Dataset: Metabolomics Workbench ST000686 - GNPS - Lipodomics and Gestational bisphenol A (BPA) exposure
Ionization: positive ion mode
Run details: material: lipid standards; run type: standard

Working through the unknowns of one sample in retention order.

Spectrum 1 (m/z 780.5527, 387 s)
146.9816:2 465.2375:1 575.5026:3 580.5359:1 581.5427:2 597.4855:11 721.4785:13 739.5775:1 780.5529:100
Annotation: Losses from the precursor: C3H9N to 721.4785. Peaks explained: 721.4785 C39H71NaO8P+, 465.2375 C23H39NaO6P+, 146.9816 C2H5NaO4P+. Likely formula C42H80NO8P ([M+Na]+, ion C42H80NNaO8P+). Likely class: Glycerophospholipids.

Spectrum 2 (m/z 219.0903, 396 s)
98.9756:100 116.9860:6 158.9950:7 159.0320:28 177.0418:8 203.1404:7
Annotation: Reads as metal adduct ion.

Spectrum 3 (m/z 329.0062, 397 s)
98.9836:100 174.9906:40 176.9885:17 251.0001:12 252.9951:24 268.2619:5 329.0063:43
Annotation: Tentative formulas, best first: C6H11N4O8P2+ (82% of fragment height). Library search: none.

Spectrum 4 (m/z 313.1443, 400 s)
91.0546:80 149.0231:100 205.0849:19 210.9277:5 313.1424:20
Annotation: [M+H]+ of C19H20O4; probably Benzyl butyl phthalate, CCCCOC(=O)c1ccccc1C(=O)OCc1ccccc1 or a near isomer. Likely class: Benzene and substituted derivatives.
Candidates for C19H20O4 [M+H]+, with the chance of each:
  Benzyl butyl phthalate, CCCCOC(=O)c1ccccc1C(=O)OCc1ccccc1: 90%
  not listed: 10%

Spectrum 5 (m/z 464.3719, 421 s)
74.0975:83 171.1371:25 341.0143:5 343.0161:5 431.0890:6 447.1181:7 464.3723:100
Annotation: Ion formula probably C28H50NO4+.

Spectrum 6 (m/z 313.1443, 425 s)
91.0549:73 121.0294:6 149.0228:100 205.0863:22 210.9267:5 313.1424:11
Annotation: Peaks explained: 205.0863 C12H13O3+, 149.0228 C8H5O3+, 121.0294 C7H5O2+, 91.0549 C7H7+. [M+H]+ of C19H20O4; probably Benzyl butyl phthalate, CCCCOC(=O)c1ccccc1C(=O)OCc1ccccc1 or a near isomer. Likely class: Benzene and substituted derivatives.
Candidates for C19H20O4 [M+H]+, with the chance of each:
  Benzyl butyl phthalate, CCCCOC(=O)c1ccccc1C(=O)OCc1ccccc1: 90%
  not listed: 10%

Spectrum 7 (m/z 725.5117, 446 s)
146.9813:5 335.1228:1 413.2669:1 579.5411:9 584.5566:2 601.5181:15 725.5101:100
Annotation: Ion formula probably C39H75NaO8P+. This ion alone may not settle the call.

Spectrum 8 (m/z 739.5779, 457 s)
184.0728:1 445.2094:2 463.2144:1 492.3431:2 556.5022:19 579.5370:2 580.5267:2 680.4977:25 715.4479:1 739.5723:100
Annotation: Losses from the precursor: C3H9N to 680.4977. Likely the lipid SM 35:1;O2 (C40H81N2O6P, [M+Na]+).

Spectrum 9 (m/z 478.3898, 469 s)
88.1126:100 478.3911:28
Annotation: Ion formula probably C29H52NO4+. Likely class: Steroids and steroid derivatives.

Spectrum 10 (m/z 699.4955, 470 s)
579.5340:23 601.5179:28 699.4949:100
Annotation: Losses from the precursor: H3PO4 to 601.5179. Likely the lipid PA 34:0 (C37H73O8P, [M+Na]+). This ion alone may not settle the call.

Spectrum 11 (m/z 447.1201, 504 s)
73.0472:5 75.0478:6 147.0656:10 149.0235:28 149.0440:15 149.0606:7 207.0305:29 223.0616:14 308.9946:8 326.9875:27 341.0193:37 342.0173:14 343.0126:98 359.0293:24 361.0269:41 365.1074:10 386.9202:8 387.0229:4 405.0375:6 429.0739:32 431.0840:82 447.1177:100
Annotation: Reads as metal adduct ion.

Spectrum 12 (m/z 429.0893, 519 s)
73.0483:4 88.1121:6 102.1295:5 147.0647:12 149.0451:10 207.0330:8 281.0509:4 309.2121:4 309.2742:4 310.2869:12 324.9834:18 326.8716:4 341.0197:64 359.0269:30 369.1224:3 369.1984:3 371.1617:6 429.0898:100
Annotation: Reads as siloxane background ion.

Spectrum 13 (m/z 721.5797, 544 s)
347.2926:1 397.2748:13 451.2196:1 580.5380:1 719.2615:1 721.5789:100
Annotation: [M+Na]+ of C45H78O5; a weak lead is CCCCCCCCCC=CCCCCCCCCCC(=O)OC1CCC2(C)C(CCC3C2CC(O)C2(C)C(C(C)CCC(=O)O)CCC32)C1 or something close to it.
Candidates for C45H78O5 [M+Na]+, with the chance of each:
  CCCCCCCCCC=CCCCCCCCCCC(=O)OC1CCC2(C)C(CCC3C2CC(O)C2(C)C(C(C)CCC(=O)O)CCC32)C1: 67%
  not listed: 33%

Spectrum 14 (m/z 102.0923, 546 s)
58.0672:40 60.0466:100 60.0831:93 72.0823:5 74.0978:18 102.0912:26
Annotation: Losses from the precursor: CO to 74.0978. Ion formula probably C5H12NO+.

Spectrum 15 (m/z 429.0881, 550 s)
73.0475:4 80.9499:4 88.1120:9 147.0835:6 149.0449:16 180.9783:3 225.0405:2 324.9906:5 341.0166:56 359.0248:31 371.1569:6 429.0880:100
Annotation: Reads as siloxane background ion.
